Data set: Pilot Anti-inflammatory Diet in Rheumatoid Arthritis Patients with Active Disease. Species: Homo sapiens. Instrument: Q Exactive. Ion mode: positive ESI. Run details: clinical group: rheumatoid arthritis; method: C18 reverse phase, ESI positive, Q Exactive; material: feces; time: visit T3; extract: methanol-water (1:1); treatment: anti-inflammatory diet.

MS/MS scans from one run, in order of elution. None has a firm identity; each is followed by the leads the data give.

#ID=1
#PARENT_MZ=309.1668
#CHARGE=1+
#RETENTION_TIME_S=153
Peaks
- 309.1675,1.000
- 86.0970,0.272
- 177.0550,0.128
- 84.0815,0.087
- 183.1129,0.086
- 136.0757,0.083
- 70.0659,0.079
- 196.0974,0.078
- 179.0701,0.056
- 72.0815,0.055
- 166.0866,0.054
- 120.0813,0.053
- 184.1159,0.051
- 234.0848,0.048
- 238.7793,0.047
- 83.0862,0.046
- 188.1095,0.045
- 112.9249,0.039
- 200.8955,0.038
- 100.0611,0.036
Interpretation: Low-mass fragments fit 136.0757 C8H10NO+, 86.0970 C5H12N+, 84.0815 C5H10N+, 83.0862 C6H11+, 72.0815 C4H10N+, 70.0659 C4H8N+.

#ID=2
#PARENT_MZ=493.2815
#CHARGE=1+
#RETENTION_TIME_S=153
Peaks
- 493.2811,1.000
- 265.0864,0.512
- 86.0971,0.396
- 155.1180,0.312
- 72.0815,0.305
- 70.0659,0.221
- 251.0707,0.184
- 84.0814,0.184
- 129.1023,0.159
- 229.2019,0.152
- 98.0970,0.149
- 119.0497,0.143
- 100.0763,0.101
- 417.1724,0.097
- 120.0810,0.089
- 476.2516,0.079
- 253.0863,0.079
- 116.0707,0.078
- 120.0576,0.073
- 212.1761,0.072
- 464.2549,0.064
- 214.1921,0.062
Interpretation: Best ion formula, uncertain: C28H37N4O4+. (p = 0.50).
Peak formulas, by exact mass: 493.2811 = C28H37N4O4+ precursor | 464.2549 = C27H34N3O4+ (CH3N lost) | 265.0864 = C17H13O3+ | 253.0863 = C16H13O3+ | 251.0707 = C16H11O3+ | 229.2019 = C11H25N4O+ | 214.1921 = C11H24N3O+ | 212.1761 = C11H22N3O+ | 155.1180 = C8H15N2O+ | 129.1023 = C6H13N2O+ | 120.0810 = C8H10N+ | 120.0576 = C8H8O+• | 119.0497 = C8H7O+ | 116.0707 = C5H10NO2+ | 100.0763 = C5H10NO+ | 98.0970 = C6H12N+ | 86.0971 = C5H12N+ | 84.0814 = C5H10N+ | 72.0815 = C4H10N+ | 70.0659 = C4H8N+
Ranked candidates for C28H36N4O4 [M+H]+: O=C1C2c3cc(ccc3OC2c2ccc(O)cc2)C2CC(O)=NCCCN1CCCCNCCCN2, p=0.21 | none of these, p=0.79

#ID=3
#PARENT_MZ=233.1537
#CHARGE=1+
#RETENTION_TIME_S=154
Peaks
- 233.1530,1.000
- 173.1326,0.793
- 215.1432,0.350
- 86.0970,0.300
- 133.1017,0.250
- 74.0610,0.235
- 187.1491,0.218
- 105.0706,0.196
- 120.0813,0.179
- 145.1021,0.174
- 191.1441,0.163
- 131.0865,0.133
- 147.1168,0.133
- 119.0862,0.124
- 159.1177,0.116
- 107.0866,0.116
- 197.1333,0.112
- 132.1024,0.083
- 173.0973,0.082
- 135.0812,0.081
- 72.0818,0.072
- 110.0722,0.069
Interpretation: Neutral losses: H2O to 215.1432, C2H2O to 191.1441, CH2O2 to 187.1491, C2H4O2 to 173.1326. Low-mass fragments fit 173.1326 C13H17+, 159.1177 C12H15+, 147.1168 C11H15+, 145.1021 C11H13+, 135.0812 C9H11O+, 133.1017 C10H13+, 119.0862 C9H11+, 105.0706 C8H9+, 86.0970 C5H12N+.

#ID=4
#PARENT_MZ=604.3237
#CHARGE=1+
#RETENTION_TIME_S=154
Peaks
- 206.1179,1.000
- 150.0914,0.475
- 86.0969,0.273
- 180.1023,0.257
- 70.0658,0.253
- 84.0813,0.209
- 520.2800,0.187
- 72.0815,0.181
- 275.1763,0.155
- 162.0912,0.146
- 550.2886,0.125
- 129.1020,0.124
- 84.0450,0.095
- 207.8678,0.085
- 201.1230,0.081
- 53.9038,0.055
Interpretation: Low-mass fragments fit 150.0914 C9H12NO+, 86.0969 C5H12N+, 84.0813 C5H10N+, 84.0450 C4H6NO+, 72.0815 C4H10N+, 70.0658 C4H8N+.

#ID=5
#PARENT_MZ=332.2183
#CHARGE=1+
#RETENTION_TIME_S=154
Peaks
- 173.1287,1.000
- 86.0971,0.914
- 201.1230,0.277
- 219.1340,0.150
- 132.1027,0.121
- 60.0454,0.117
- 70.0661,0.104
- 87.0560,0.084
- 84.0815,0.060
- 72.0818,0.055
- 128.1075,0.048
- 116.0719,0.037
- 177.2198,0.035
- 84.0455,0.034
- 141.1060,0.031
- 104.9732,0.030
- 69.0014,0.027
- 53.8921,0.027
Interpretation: Tentatively Leu-Ser-Ile, CCC(C)C(NC(=O)C(CO)NC(=O)C(N)CC(C)C)C(=O)O or a related isomer (C15H29N3O5, [M+H]+). (p = 0.51).
Peak formulas, by exact mass: 219.1340 = C9H19N2O4+ | 201.1230 = C9H17N2O3+ | 173.1287 = C8H17N2O2+ | 132.1027 = C6H14NO2+ | 128.1075 = C7H14NO+ | 87.0560 = C3H7N2O+ | 86.0971 = C5H12N+ | 84.0815 = C5H10N+ | 72.0818 = C4H10N+ | 70.0661 = C4H8N+ | 60.0454 = C2H6NO+
Ranked candidates for C15H29N3O5 [M+H]+: Ile-Ser-Ile, CCC(C)C(N)C(=O)NC(CO)C(=O)NC(C(=O)O)C(C)CC, p=0.11 | Leu-Ser-Leu, CC(C)CC(N)C(=O)NC(CO)C(=O)NC(CC(C)C)C(=O)O, p=0.06 | Ile-Ser-Leu, CCC(C)C(N)C(=O)NC(CO)C(=O)NC(CC(C)C)C(=O)O, p=0.04 | Leu-Ser-Ile, CCC(C)C(NC(=O)C(CO)NC(=O)C(N)CC(C)C)C(=O)O, p=0.04 | none of these, p=0.75

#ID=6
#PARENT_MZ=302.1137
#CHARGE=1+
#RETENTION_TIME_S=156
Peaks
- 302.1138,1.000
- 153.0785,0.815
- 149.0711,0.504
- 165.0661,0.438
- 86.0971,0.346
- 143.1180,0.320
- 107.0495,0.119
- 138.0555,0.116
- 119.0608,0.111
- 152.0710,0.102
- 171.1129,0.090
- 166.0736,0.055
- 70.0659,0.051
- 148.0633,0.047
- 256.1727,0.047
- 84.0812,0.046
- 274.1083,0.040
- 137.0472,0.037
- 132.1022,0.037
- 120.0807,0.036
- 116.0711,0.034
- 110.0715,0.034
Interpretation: [M+H]+ of C15H15N3O4; best candidate, uncertain: Cc1ncc(CO)c(C=NNc2ccc(C(=O)O)cc2)c1O. (p = 0.52).
Peak formulas, by exact mass: 302.1138 = C15H16N3O4+ precursor | 165.0661 = C8H9N2O2+ | 153.0785 = C8H11NO2+• | 152.0710 = C8H10NO2+ | 149.0711 = C8H9N2O+ | 138.0555 = C7H8NO2+ | 120.0807 = C8H10N+ | 119.0608 = C7H7N2+ | 116.0711 = C5H10NO2+ | 110.0715 = C5H8N3+ | 107.0495 = C7H7O+ | 84.0812 = C5H10N+ | 70.0659 = C4H8N+
Ranked candidates for C15H15N3O4 [M+H]+: Cc1ncc(CO)c(C=NNc2ccc(C(=O)O)cc2)c1O, p=0.52 | Cc1ncc(CO)c(C=NN=Cc2ccc(O)c(O)c2)c1O, p=0.08 | none of these, p=0.40

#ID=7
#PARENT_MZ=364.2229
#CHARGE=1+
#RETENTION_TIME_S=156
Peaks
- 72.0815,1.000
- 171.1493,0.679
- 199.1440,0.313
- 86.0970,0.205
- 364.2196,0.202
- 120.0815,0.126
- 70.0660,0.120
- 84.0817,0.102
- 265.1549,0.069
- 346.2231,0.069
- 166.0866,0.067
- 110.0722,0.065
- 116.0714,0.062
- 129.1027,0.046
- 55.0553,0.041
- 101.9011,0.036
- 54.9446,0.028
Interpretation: Likely Val-Val-Phe, CC(C)C(N)C(=O)NC(C(=O)NC(Cc1ccccc1)C(=O)O)C(C)C or a close isomer (C19H29N3O4, [M+H]+). (p = 0.75).
Peak formulas, by exact mass: 364.2196 = C19H30N3O4+ precursor | 265.1549 = C14H21N2O3+ (C5H9NO lost) | 199.1440 = C10H19N2O2+ | 171.1493 = C9H19N2O+ | 166.0866 = C9H12NO2+ | 129.1027 = C6H13N2O+ | 120.0815 = C8H10N+ | 116.0714 = C5H10NO2+ | 110.0722 = C5H8N3+ | 86.0970 = C5H12N+ | 84.0817 = C5H10N+ | 72.0815 = C4H10N+ | 70.0660 = C4H8N+ | 55.0553 = C4H7+
Ranked candidates for C19H29N3O4 [M+H]+: Val-Val-Phe, CC(C)C(N)C(=O)NC(C(=O)NC(Cc1ccccc1)C(=O)O)C(C)C, p=0.75 | none of these, p=0.25

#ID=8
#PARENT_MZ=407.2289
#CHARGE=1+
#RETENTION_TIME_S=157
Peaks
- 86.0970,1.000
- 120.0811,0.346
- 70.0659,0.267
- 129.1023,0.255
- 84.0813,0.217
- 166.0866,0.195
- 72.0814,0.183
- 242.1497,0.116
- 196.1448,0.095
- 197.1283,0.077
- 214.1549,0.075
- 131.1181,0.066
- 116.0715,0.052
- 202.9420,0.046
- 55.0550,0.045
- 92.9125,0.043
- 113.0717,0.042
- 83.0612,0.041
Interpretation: Tentatively Leu-Gln-Phe, CC(C)CC(N)C(=O)NC(CCC(N)=O)C(=O)NC(Cc1ccccc1)C(=O)O or a related isomer (C20H30N4O5, [M+H]+). (p = 0.52).
Peak formulas, by exact mass: 242.1497 = C11H20N3O3+ | 214.1549 = C10H20N3O2+ | 197.1283 = C10H17N2O2+ | 196.1448 = C10H18N3O+ | 166.0866 = C9H12NO2+ | 131.1181 = C6H15N2O+ | 129.1023 = C6H13N2O+ | 120.0811 = C8H10N+ | 116.0715 = C5H10NO2+ | 113.0717 = C5H9N2O+ | 86.0970 = C5H12N+ | 84.0813 = C5H10N+ | 83.0612 = C4H7N2+ | 72.0814 = C4H10N+ | 70.0659 = C4H8N+ | 55.0550 = C4H7+
Ranked candidates for C20H30N4O5 [M+H]+: Gln-Ile-Phe, CCC(C)C(NC(=O)C(N)CCC(N)=O)C(=O)NC(Cc1ccccc1)C(=O)O, p=0.08 | Leu-Gln-Phe, CC(C)CC(N)C(=O)NC(CCC(N)=O)C(=O)NC(Cc1ccccc1)C(=O)O, p=0.05 | Ile-Gln-Phe, CCC(C)C(N)C(=O)NC(CCC(N)=O)C(=O)NC(Cc1ccccc1)C(=O)O, p=0.04 | none of these, p=0.83

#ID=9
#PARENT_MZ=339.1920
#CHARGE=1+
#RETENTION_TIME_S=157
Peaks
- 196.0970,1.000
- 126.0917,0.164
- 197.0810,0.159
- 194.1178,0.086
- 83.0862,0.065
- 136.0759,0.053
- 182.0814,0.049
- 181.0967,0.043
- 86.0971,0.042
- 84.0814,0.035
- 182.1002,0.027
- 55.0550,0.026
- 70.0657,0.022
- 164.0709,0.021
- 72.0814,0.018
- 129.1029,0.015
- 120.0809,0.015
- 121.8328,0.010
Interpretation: Best ion formula, uncertain: C17H27N2O5+. This scan alone may not settle the call. (p = 0.67).
Peak formulas, by exact mass: 197.0810 = C10H13O4+ | 196.0970 = C10H14NO3+ | 194.1178 = C11H16NO2+ | 182.0814 = C9H12NO3+ | 181.0967 = C9H13N2O2+ | 136.0759 = C8H10NO+ | 126.0917 = C7H12NO+ | 86.0971 = C5H12N+ | 83.0862 = C6H11+

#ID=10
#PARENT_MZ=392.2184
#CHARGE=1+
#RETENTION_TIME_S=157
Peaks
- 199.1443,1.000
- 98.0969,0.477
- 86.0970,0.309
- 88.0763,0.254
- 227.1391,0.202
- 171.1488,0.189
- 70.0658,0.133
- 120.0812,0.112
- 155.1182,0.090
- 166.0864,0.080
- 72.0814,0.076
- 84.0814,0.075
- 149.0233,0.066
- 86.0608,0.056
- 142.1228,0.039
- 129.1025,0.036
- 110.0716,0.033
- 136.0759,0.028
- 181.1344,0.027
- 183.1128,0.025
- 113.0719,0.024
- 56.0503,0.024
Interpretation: Best ion formula, uncertain: C20H30N3O5+. (p = 0.62).
Peak formulas, by exact mass: 227.1391 = C11H19N2O3+ | 199.1443 = C10H19N2O2+ | 171.1488 = C9H19N2O+ | 166.0864 = C9H12NO2+ | 155.1182 = C8H15N2O+ | 149.0233 = C8H5O3+ | 120.0812 = C8H10N+ | 98.0969 = C6H12N+ | 88.0763 = C4H10NO+ | 86.0970 = C5H12N+ | 86.0608 = C4H8NO+ | 84.0814 = C5H10N+ | 72.0814 = C4H10N+ | 70.0658 = C4H8N+

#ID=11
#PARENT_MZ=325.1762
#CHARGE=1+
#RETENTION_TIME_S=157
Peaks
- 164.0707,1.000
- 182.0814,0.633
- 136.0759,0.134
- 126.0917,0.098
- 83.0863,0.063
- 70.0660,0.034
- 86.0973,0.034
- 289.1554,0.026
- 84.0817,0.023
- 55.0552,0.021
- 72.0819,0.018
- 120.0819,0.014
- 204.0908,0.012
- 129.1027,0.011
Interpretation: Low-mass fragments fit 136.0759 C8H10NO+, 126.0917 C7H12NO+, 83.0863 C6H11+. Candidate ion formulas, none certain: C16H25N2O5+ 0.33.

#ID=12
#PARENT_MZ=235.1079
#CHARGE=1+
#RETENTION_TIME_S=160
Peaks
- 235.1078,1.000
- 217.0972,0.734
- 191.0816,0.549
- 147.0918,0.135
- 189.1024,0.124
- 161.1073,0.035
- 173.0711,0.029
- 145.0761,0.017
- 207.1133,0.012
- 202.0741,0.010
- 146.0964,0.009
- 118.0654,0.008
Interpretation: [M+H]+ of C12H14N2O3; best candidate, uncertain: 4-(2-hydroxyethyl)-6,7-dimethyl-1H-quinoxaline-2,3-dione, Cc1cc2[nH]c(=O)c(=O)n(CCO)c2cc1C. Class: Diazanaphthalenes. (p = 0.59).
Peak formulas, by exact mass: 235.1078 = C12H15N2O3+ precursor | 217.0972 = C12H13N2O2+ (H2O lost) | 191.0816 = C10H11N2O2+ (C2H4O lost) | 189.1024 = C11H13N2O+ (CH2O2 lost) | 161.1073 = C10H13N2+ (C2H2O3 lost) | 147.0918 = C9H11N2+ (C3H4O3 lost)
Ranked candidates for C12H14N2O3 [M+H]+: 4-(2-hydroxyethyl)-6,7-dimethyl-1H-quinoxaline-2,3-dione, Cc1cc2[nH]c(=O)c(=O)n(CCO)c2cc1C, p=0.59 | none of these, p=0.41

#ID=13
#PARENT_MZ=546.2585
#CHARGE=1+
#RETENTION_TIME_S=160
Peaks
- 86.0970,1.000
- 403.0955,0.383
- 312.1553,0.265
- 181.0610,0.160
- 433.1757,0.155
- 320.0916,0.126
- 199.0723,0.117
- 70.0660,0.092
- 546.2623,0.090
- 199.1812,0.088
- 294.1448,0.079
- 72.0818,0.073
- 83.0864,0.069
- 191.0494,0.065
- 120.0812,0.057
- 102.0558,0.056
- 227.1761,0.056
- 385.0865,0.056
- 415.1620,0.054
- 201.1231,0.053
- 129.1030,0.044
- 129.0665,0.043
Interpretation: Best ion formula, uncertain: C23H40N5O8S+. This spectrum alone may not be enough to confirm it. (p = 0.56).
Peak formulas, by exact mass: 546.2623 = C23H40N5O8S+ precursor | 433.1757 = C17H29N4O7S+ | 320.0916 = C11H18N3O6S+ | 312.1553 = C14H22N3O5+ | 294.1448 = C14H20N3O4+ | 227.1761 = C12H23N2O2+ | 201.1231 = C9H17N2O3+ | 199.1812 = C11H23N2O+ | 199.0723 = C8H11N2O4+ | 181.0610 = C8H9N2O3+ | 129.1030 = C6H13N2O+ | 129.0665 = C5H9N2O2+ | 120.0812 = C8H10N+ | 102.0558 = C4H8NO2+ | 86.0970 = C5H12N+ | 83.0864 = C6H11+ | 72.0818 = C4H10N+ | 70.0660 = C4H8N+

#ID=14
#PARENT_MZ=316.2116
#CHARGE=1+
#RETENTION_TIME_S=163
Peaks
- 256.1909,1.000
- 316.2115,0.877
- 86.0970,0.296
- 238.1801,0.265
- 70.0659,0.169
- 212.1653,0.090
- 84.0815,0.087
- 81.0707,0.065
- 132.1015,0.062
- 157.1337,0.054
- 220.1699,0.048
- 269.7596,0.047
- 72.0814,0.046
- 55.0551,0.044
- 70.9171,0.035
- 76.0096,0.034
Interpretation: Best ion formula, uncertain: C16H30NO5+. (p = 0.85).
Peak formulas, by exact mass: 316.2115 = C16H30NO5+ precursor | 256.1909 = C14H26NO3+ (C2H4O2 lost) | 238.1801 = C14H24NO2+ (C2H6O3 lost) | 220.1699 = C14H22NO+ (C2H8O4 lost) | 212.1653 = C12H22NO2+ | 132.1015 = C6H14NO2+ | 86.0970 = C5H12N+ | 84.0815 = C5H10N+ | 81.0707 = C6H9+ | 72.0814 = C4H10N+ | 70.0659 = C4H8N+ | 55.0551 = C4H7+

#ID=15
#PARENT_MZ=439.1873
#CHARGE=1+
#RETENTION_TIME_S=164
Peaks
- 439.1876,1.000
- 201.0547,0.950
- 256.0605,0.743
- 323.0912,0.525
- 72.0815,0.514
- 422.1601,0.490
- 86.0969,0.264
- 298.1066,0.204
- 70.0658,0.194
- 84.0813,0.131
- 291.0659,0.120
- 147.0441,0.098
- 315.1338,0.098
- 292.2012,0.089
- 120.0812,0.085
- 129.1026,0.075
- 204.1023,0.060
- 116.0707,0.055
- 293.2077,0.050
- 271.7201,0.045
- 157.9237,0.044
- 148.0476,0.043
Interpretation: C24H27N2O6+; most likely C24H26N2O6 as [M+H]+. No structure assigned. (p = 0.84).
Peak formulas, by exact mass: 439.1876 = C24H27N2O6+ precursor | 422.1601 = C24H24NO6+ (NH3 lost) | 323.0912 = C19H15O5+ | 315.1338 = C17H19N2O4+ | 291.0659 = C18H11O4+ | 256.0605 = C14H10NO4+ | 204.1023 = C12H14NO2+ | 201.0547 = C12H9O3+ | 147.0441 = C9H7O2+ | 129.1026 = C6H13N2O+ | 120.0812 = C8H10N+ | 116.0707 = C5H10NO2+ | 86.0969 = C5H12N+ | 84.0813 = C5H10N+ | 72.0815 = C4H10N+ | 70.0658 = C4H8N+

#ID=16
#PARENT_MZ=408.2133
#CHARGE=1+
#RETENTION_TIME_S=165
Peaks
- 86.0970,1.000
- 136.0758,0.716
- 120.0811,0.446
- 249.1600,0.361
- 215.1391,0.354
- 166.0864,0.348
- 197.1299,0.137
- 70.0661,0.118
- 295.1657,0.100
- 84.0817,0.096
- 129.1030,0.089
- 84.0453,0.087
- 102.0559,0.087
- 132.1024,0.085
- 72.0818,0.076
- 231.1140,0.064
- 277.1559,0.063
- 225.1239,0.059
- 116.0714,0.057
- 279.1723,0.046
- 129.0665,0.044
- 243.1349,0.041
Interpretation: Tentatively Glu-Ile-Phe, CCC(C)C(NC(=O)C(N)CCC(=O)O)C(=O)NC(Cc1ccccc1)C(=O)O or a related isomer (C20H29N3O6, [M+H]+). (p = 0.52).
Peak formulas, by exact mass: 295.1657 = C15H23N2O4+ | 277.1559 = C15H21N2O3+ | 249.1600 = C14H21N2O2+ | 243.1349 = C11H19N2O4+ | 231.1140 = C13H15N2O2+ | 225.1239 = C11H17N2O3+ | 215.1391 = C10H19N2O3+ | 166.0864 = C9H12NO2+ | 136.0758 = C8H10NO+ | 132.1024 = C6H14NO2+ | 129.1030 = C6H13N2O+ | 129.0665 = C5H9N2O2+ | 120.0811 = C8H10N+ | 116.0714 = C5H10NO2+ | 102.0559 = C4H8NO2+ | 86.0970 = C5H12N+ | 84.0817 = C5H10N+ | 84.0453 = C4H6NO+ | 72.0818 = C4H10N+ | 70.0661 = C4H8N+
Ranked candidates for C20H29N3O6 [M+H]+: Glu-Phe-Ile, CCC(C)C(NC(=O)C(Cc1ccccc1)NC(=O)C(N)CCC(=O)O)C(=O)O, p=0.10 | Glu-Ile-Phe, CCC(C)C(NC(=O)C(N)CCC(=O)O)C(=O)NC(Cc1ccccc1)C(=O)O, p=0.07 | none of these, p=0.83

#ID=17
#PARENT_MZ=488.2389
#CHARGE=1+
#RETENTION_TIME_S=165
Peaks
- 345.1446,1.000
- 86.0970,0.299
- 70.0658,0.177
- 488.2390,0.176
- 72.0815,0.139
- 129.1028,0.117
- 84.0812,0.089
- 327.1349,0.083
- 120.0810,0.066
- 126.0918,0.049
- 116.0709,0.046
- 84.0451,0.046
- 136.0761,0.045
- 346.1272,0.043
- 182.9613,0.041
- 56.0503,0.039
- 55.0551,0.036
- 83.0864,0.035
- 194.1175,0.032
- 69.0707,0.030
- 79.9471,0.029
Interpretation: Low-mass fragments fit 129.1028 C6H13N2O+, 120.0810 C8H10N+, 86.0970 C5H12N+, 84.0812 C5H10N+, 72.0815 C4H10N+, 70.0658 C4H8N+. Candidate ion formulas, none certain: C25H34N3O7+ 0.29.

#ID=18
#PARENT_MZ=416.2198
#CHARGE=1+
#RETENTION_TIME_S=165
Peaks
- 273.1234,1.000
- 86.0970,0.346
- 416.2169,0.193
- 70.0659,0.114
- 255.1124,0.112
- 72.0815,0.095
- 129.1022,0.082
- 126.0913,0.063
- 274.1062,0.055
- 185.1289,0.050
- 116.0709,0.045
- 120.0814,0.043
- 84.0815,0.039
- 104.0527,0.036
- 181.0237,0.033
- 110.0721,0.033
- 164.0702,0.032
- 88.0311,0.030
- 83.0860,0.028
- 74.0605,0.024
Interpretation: Low-mass fragments fit 129.1022 C6H13N2O+, 126.0913 C7H12NO+, 86.0970 C5H12N+, 72.0815 C4H10N+, 70.0659 C4H8N+.

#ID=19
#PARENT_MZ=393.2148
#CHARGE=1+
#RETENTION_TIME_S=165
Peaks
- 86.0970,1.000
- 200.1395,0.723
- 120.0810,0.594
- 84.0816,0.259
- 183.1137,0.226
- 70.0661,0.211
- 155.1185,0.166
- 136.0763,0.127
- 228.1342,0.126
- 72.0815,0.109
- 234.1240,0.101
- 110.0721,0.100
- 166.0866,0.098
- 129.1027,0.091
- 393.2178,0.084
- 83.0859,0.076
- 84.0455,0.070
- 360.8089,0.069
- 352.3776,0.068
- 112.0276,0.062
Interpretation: Tentatively Asn-Ile-Phe, CCC(C)C(NC(=O)C(N)CC(N)=O)C(=O)NC(Cc1ccccc1)C(=O)O or a related isomer (C19H28N4O5, [M+H]+). (p = 0.52).
Peak formulas, by exact mass: 393.2178 = C19H29N4O5+ precursor | 234.1240 = C12H16N3O2+ | 228.1342 = C10H18N3O3+ | 200.1395 = C9H18N3O2+ | 183.1137 = C9H15N2O2+ | 166.0866 = C9H12NO2+ | 155.1185 = C8H15N2O+ | 136.0763 = C8H10NO+ | 129.1027 = C6H13N2O+ | 120.0810 = C8H10N+ | 110.0721 = C5H8N3+ | 86.0970 = C5H12N+ | 84.0816 = C5H10N+ | 84.0455 = C4H6NO+ | 83.0859 = C6H11+ | 72.0815 = C4H10N+ | 70.0661 = C4H8N+
Ranked candidates for C19H28N4O5 [M+H]+: Asn-Ile-Phe, CCC(C)C(NC(=O)C(N)CC(N)=O)C(=O)NC(Cc1ccccc1)C(=O)O, p=0.09 | Asn-Leu-Phe, CC(C)CC(NC(=O)C(N)CC(N)=O)C(=O)NC(Cc1ccccc1)C(=O)O, p=0.08 | none of these, p=0.83

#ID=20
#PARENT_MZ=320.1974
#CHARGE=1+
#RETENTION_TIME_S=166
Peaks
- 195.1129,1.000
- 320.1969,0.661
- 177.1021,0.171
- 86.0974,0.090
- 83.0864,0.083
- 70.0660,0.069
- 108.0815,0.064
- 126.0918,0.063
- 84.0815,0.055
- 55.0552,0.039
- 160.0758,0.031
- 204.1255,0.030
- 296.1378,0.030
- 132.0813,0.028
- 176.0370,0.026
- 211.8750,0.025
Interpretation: Low-mass fragments fit 126.0918 C7H12NO+, 108.0815 C7H10N+, 84.0815 C5H10N+, 83.0864 C6H11+. Candidate ion formulas, none certain: C17H26N3O3+ 0.20.

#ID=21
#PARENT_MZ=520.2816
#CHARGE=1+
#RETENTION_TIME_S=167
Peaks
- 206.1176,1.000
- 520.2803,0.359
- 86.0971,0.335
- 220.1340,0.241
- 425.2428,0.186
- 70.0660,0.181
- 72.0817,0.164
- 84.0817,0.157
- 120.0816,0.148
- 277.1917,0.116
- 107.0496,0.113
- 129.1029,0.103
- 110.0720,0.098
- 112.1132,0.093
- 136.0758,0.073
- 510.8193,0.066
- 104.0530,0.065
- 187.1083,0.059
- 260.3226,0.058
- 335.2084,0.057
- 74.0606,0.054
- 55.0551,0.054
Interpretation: Low-mass fragments fit 136.0758 C8H10NO+, 129.1029 C6H13N2O+, 120.0816 C8H10N+, 107.0496 C7H7O+, 86.0971 C5H12N+, 74.0606 C3H8NO+.

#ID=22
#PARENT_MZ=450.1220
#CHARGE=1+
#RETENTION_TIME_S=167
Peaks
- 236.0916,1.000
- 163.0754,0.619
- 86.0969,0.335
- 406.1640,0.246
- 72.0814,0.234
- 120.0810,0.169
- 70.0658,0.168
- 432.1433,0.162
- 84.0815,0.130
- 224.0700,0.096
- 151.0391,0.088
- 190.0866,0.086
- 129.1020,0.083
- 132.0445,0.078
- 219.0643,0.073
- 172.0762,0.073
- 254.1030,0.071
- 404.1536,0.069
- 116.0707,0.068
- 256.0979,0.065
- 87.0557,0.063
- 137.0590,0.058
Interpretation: Low-mass fragments fit 120.0810 C8H10N+, 116.0707 C5H10NO2+, 87.0557 C3H7N2O+, 86.0969 C5H12N+, 84.0815 C5H10N+, 72.0814 C4H10N+, 70.0658 C4H8N+.
